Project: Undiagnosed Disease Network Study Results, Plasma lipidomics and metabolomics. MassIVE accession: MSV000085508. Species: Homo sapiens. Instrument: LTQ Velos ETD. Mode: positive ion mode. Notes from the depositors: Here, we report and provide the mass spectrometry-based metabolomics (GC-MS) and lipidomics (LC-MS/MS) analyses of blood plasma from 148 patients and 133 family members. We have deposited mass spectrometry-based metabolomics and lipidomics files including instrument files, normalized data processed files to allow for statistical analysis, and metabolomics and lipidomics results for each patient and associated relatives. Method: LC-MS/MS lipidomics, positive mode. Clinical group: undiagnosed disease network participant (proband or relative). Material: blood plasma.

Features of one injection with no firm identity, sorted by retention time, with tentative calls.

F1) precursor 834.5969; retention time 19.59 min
HIGH | 184.0239 [C7H6NO5+] 774.5687 775.5228 [C45H76O8P+ (C3H9N lost)]
MID | 650.5444 [C36H77NO6P+ (C12H8O2 lost)] 651.5236 773.6757
LOW | 522.3448 552.3311 649.4862
Which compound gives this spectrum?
Tentatively the lipid PC 40:6 (C48H84NO8P, [M+H]+). A better scan would help confirm this.

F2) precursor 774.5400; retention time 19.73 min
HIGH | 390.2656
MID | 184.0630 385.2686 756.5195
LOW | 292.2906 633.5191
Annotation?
Tentative composition C45H77NO7P+.

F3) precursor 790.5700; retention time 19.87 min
HIGH | 607.5056 731.4983 [C41H73NaO7P+ (C3H9N lost)]
MID | 146.9816 [C2H5NaO4P+] 585.5238 [C39H69O3+] 790.5709 [C44H82NNaO7P+ (precursor)]
Annotation?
Likely formula C44H82NO7P ([M+Na]+, ion C44H82NNaO7P+).

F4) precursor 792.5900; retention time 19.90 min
HIGH | 732.5687 [C44H79NO5P+ (C2H4O2 lost)]
MID | 184.0425 731.7031 733.5234
LOW | 526.3176 608.5638 612.6309 651.5702
What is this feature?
Tentative composition C46H83NO7P+. A better scan would help confirm this.

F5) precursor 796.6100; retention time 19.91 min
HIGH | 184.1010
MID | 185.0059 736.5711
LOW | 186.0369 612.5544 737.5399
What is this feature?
Tentative composition C46H85NO7P+. What was isolated is the M+2 isotope of that ion.

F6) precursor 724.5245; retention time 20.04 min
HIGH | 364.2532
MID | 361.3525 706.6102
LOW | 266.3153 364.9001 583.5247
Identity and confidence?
Tentative composition C41H75NO7P+.

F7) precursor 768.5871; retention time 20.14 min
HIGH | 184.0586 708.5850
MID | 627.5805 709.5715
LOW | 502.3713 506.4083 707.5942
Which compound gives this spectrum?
Tentative composition C44H83NO7P+. A better scan would help confirm this.

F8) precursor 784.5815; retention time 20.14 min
HIGH | 184.0308 724.5410 [C42H77O7P+•]
MID | 725.5158
LOW | 600.3900 723.5736
What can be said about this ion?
Tentatively the lipid PC 36:3 (C44H82NO8P, [M+H]+). A better scan would help confirm this.

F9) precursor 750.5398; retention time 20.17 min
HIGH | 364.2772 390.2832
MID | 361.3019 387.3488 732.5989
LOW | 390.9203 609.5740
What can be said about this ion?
Tentative composition C43H77NO7P+.

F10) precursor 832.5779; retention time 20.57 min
HIGH | 146.9815 [C2H5NaO4P+] 649.5159
MID | 627.5327 773.5081 [C43H75NaO8P+ (C3H9N lost)]
LOW | 94.8807 300.0439 341.3045 [C21H41O3+] 489.2340 791.1705 795.9813 832.5666
Which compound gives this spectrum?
Tentatively the lipid PC 38:4 (C46H84NO8P, [M+Na]+).

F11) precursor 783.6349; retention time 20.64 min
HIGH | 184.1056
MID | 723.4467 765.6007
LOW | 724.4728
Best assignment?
Tentative composition C45H88N2O6P+. A better scan would help confirm this. Much of the strong signal is not assigned to this ion.

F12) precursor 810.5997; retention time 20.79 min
HIGH | 750.5518 [C44H79O7P+•] 751.5458
MID | 184.0786 626.5762
LOW | 625.6227 627.6404 [C44H83O+ (C2H2NO7P lost)] 749.6829
Identity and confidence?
Probably PC 38:4, C46H84NO8P, as [M+H]+.

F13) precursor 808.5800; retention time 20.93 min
HIGH | 146.9816 [C2H5NaO4P+] 625.5158 749.5078 [C41H75NaO8P+ (C3H9N lost)] 808.5816 [C44H84NNaO8P+ (precursor)]
MID | 184.0731 603.5341 [C39H71O4+]
LOW | 465.2366
What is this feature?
Tentative composition C44H84NNaO8P+.

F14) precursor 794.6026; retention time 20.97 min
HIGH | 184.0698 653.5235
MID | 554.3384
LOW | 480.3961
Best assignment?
Tentative composition C46H85NO7P+.

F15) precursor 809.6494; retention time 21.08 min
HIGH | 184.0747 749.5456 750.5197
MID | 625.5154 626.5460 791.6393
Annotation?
Tentative composition C47H90N2O6P+. Much of the strong signal is not assigned to this ion.

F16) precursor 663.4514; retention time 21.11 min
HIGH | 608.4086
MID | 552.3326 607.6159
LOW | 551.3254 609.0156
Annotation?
The ion is C42H64O4P+. A better scan would help confirm this.

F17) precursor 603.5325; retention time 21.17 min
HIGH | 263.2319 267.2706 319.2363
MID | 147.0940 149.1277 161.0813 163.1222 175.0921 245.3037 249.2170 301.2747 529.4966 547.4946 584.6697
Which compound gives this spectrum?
Tentative composition C39H71O4+.

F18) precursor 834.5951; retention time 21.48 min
HIGH | 146.9815 [C2H5NaO4P+] 651.5307
MID | 184.0730 629.5496 775.5232 [C43H77NaO8P+ (C3H9N lost)]
LOW | 341.3043 [C21H41O3+] 491.2524 [C25H41NaO6P+] 834.5938 [C46H86NNaO8P+ (precursor)]
Identity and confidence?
Tentative composition C46H86NNaO8P+.

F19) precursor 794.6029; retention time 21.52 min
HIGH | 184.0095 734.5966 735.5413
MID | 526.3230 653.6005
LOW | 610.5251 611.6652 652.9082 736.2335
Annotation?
Tentative composition C46H85NO7P+. Much of the strong signal is not assigned to this ion.

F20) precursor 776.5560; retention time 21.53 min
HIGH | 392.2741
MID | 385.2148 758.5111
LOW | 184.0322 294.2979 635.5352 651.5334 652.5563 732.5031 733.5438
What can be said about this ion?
Tentative composition C45H79NO7P+. A better scan would help confirm this.

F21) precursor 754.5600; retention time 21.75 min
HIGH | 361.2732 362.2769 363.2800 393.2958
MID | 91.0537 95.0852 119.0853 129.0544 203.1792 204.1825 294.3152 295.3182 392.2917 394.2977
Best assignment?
Fragments with one fitting formula: 129.0544 C6H9O3+, 119.0853 C9H11+, 95.0852 C7H11+, 91.0537 C7H7+.

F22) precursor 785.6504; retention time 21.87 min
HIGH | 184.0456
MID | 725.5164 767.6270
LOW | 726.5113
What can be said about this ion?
Tentative composition C45H90N2O6P+. A better scan would help confirm this. Much of the strong signal is not assigned to this ion.

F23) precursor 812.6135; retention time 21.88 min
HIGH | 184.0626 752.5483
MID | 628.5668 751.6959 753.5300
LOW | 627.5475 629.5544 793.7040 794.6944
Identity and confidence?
The ion is C46H87NO8P+. A better scan would help confirm this. Much of the strong signal is not assigned to this ion.

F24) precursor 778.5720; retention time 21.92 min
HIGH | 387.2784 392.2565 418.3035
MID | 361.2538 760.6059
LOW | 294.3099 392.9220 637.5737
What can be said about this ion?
The ion is C45H81NO7P+. A better scan would help confirm this.

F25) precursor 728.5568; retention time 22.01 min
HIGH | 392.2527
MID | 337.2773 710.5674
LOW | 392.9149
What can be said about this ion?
Tentative composition C41H79NO7P+. A better scan would help confirm this.

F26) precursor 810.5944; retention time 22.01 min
HIGH | 146.9815 [C2H5NaO4P+] 605.5499 [C39H73O4+] 627.5311
MID | 184.0730 751.5235 [C41H77NaO8P+ (C3H9N lost)]
LOW | 265.2523 467.2523 [C23H41NaO6P+] 626.5754 750.5679 810.5958 [C44H86NNaO8P+ (precursor)]
Which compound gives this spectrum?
The ion is C44H86NNaO8P+. A better scan would help confirm this.

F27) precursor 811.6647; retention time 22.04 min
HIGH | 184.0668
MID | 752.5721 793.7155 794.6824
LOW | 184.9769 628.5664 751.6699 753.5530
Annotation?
Tentative composition C47H92N2O6P+. A better scan would help confirm this. Much of the strong signal is not assigned to this ion.

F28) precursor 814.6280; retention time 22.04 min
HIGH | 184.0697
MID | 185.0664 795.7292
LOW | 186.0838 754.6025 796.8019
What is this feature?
The ion is C46H89NO8P+. A better scan would help confirm this.

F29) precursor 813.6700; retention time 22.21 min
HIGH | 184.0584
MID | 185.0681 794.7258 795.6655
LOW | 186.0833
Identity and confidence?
Tentative composition C47H92N2O6P+. What was isolated is the M+2 isotope of that ion.
